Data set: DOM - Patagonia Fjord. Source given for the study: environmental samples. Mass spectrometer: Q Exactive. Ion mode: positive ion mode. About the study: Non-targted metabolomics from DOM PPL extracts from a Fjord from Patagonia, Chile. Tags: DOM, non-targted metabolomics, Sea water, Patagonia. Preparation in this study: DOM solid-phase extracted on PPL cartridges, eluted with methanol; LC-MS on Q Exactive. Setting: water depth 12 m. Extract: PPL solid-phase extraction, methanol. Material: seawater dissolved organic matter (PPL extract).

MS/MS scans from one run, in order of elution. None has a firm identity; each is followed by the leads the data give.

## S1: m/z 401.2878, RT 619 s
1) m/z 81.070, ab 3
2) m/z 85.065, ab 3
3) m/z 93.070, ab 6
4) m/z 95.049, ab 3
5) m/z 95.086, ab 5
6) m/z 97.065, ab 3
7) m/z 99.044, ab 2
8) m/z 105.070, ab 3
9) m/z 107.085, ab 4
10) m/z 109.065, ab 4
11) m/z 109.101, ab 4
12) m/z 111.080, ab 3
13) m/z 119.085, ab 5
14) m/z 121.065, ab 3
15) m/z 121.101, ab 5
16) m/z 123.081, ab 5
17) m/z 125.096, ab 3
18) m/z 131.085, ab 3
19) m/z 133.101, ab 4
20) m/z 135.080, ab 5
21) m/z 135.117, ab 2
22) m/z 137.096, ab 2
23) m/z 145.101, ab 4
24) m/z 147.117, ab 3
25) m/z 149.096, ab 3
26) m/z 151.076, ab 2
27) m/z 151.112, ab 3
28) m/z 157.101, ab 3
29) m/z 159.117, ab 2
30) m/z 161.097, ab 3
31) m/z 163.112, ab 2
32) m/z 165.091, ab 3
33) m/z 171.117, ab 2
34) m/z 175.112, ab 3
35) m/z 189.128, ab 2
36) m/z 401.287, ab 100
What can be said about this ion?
Tentative composition C20H42NaO6+. This ion alone may not settle the call. Confidence 0.79.
Assigned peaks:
m/z 81.070 C6H9+
m/z 85.065 C5H9O+
m/z 93.070 C7H9+
m/z 95.049 C6H7O+
m/z 95.086 C7H11+
m/z 97.065 C6H9O+
m/z 99.044 C5H7O2+
m/z 105.070 C8H9+
m/z 107.085 C8H11+
m/z 109.065 C7H9O+
m/z 109.101 C8H13+
m/z 111.080 C7H11O+
m/z 119.085 C9H11+
m/z 121.065 C8H9O+
m/z 125.096 C8H13O+
m/z 131.085 C10H11+
m/z 133.101 C10H13+
m/z 135.080 C9H11O+
m/z 135.117 C10H15+
m/z 137.096 C9H13O+
m/z 145.101 C11H13+
m/z 147.117 C11H15+
m/z 149.096 C10H13O+
m/z 151.076 C9H11O2+
m/z 151.112 C10H15O+
m/z 157.101 C12H13+
m/z 159.117 C12H15+
m/z 161.097 C11H13O+
m/z 163.112 C11H15O+
m/z 165.091 C10H13O2+
m/z 171.117 C13H15+
m/z 175.112 C12H15O+
m/z 189.128 C13H17O+
m/z 401.287 C20H42NaO6+ (precursor)

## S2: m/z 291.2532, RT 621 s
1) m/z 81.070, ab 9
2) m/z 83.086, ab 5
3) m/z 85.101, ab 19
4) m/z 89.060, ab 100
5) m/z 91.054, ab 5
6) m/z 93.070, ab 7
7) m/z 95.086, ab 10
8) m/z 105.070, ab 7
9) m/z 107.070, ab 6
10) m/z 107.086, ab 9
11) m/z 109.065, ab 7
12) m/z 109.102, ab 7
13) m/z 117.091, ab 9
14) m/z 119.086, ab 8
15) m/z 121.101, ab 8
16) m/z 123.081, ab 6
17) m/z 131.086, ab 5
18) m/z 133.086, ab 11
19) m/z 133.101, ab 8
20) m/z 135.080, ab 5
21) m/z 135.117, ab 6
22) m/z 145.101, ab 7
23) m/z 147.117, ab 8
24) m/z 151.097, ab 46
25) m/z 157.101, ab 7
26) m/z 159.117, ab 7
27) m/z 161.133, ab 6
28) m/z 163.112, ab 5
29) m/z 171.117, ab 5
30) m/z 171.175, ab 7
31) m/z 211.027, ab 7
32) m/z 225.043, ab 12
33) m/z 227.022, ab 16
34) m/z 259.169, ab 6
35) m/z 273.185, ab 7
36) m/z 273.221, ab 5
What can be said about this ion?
Tentative composition C16H35O4+. May be an in-source fragment. Confidence 0.84.
Assigned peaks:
m/z 81.070 C6H9+
m/z 83.086 C6H11+
m/z 85.101 C6H13+
m/z 91.054 C7H7+
m/z 93.070 C7H9+
m/z 95.086 C7H11+
m/z 105.070 C8H9+
m/z 107.070 C4H11O3+
m/z 107.086 C8H11+
m/z 109.065 C7H9O+
m/z 109.102 C8H13+
m/z 117.091 C6H13O2+
m/z 119.086 C9H11+
m/z 133.101 C10H13+
m/z 135.117 C10H15+
m/z 147.117 C11H15+
m/z 151.097 C6H15O4+
m/z 171.175 C11H23O+

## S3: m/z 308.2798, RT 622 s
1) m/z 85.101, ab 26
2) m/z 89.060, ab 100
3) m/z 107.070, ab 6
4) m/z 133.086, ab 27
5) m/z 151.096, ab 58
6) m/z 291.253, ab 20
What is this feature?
Tentatively 2-[2-(2-decoxyethoxy)ethoxy]ethanol, CCCCCCCCCCOCCOCCOCCO or a related isomer (C16H34O4, [M+NH4]+). Likely class: Organooxygen compounds. Confidence 0.56.
Assigned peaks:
m/z 85.101 C6H13+
m/z 107.070 C4H11O3+
m/z 151.096 C6H15O4+
m/z 291.253 C16H35O4+ (NH3 lost)
Candidates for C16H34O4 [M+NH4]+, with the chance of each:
56% 2-[2-(2-decoxyethoxy)ethoxy]ethanol, CCCCCCCCCCOCCOCCOCCO
11% 2-[2-[2-(8-methylnonoxy)ethoxy]ethoxy]ethanol, CC(C)CCCCCCCOCCOCCOCCO
33% none of these
